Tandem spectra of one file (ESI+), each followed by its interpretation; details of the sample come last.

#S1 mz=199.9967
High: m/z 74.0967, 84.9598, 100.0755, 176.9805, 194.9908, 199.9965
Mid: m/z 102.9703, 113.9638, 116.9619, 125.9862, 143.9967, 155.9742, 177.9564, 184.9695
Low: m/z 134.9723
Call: Reads as inorganic or metal-containing ion. tR 0.4 min.

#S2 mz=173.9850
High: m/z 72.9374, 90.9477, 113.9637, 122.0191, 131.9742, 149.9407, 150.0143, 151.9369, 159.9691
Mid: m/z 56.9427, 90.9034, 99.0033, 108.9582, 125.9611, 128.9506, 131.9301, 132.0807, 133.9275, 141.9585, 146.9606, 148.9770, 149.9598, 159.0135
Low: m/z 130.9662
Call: Reads as inorganic or metal-containing ion. tR 0.4 min.

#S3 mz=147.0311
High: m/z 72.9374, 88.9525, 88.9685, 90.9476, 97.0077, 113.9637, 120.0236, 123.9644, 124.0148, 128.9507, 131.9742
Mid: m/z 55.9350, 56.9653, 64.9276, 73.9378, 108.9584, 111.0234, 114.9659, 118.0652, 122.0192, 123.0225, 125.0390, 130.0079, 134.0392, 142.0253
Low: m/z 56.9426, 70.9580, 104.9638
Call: Reads as inorganic or metal-containing ion. tR 0.4 min.

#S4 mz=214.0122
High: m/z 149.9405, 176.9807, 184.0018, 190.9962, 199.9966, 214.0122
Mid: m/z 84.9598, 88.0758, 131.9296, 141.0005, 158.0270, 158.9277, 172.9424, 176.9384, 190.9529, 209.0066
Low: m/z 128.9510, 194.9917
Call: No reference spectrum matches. No confident formula. Mass differences fit CH2O to 184.0018. tR 0.4 min.

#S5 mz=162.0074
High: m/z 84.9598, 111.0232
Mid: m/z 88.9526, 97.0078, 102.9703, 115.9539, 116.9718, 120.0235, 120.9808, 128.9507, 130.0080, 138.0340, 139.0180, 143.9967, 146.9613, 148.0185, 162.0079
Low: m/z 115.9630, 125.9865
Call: Reads as inorganic or metal-containing ion. tR 0.4 min.

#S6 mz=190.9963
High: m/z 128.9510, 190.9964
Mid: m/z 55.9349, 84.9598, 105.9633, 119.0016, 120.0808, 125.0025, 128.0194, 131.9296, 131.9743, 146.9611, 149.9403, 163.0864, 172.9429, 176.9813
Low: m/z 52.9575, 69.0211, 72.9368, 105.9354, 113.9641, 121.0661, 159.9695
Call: Reads as inorganic or metal-containing ion. tR 0.4 min.

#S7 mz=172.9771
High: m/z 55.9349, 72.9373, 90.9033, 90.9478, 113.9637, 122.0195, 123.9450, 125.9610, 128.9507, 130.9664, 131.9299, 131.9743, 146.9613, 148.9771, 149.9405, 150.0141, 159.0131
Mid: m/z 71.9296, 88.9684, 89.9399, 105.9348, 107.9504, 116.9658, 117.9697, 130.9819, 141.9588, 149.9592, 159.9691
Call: Reads as inorganic or metal-containing ion. tR 0.4 min.

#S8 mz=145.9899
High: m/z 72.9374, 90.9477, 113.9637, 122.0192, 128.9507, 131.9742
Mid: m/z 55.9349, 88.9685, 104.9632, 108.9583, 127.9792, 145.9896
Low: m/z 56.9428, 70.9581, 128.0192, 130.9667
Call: Reads as inorganic or metal-containing ion. tR 0.4 min.

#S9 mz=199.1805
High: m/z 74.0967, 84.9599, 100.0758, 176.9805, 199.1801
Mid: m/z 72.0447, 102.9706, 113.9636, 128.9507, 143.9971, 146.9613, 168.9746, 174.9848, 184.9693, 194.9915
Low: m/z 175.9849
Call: The ion is C11H23N2O+. A better scan would help confirm this. Some main peaks are unassigned, so the spectrum may be mixed. tR 0.4 min.

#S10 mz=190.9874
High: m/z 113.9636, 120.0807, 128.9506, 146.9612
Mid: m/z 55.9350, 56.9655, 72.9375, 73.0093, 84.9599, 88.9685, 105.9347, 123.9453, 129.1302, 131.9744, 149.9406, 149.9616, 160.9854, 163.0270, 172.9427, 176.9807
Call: Reads as inorganic or metal-containing ion. tR 0.4 min.

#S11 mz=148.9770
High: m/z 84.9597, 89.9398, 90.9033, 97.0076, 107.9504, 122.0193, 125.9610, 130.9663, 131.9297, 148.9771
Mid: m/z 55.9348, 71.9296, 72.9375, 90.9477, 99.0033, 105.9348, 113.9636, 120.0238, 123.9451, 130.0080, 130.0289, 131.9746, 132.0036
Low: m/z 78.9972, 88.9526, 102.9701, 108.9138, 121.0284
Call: Reads as inorganic or metal-containing ion. tR 0.4 min.

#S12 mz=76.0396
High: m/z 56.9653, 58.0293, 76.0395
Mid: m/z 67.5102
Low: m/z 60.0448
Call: The ion is C2H6NO2+. tR 0.4 min.

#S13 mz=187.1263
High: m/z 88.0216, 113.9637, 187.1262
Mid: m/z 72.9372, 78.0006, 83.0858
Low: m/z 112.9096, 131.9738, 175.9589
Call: Best ion formula, uncertain: C9H19N2S+. tR 0.4 min.
Chance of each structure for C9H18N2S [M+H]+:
0.05 CSCC(N)=NC1CCCCC1 (in silico)
0.04 3-butyl-2,3,6,7-tetrahydro-1,4-thiazepin-5-amine, CCCCC1CSCCC(N)=N1
0.03 N,4-diethyl-4-methyl-1,3-thiazinan-2-imine, CCN=C1NC(C)(CC)CCS1
0.88 none of these
Peak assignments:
187.1262 precursor
88.0216 C3H6NS+ (loss of C6H13N)
83.0858 C6H11+

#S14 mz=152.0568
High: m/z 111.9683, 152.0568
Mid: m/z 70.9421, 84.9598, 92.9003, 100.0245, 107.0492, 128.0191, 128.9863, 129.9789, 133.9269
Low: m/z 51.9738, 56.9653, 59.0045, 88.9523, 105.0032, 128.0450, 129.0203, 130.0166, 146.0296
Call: Best ion formula, uncertain: C5H6N5O+. A better scan would help confirm this. tR 0.4 min.

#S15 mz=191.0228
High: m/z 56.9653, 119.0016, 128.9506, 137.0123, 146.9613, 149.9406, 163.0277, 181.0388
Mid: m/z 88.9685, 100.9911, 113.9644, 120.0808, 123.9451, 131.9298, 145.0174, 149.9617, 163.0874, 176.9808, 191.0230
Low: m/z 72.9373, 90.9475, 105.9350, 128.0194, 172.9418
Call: Reads as metal adduct ion. tR 0.5 min.

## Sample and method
Instrument: Q Exactive
Study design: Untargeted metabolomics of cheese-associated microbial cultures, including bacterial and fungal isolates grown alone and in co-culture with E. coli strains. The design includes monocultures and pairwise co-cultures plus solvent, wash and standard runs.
Method: C18 RP-UHPLC positive, Q Exactive
Run type: blank
Title: cheese cultures - Jan 2018
Accession: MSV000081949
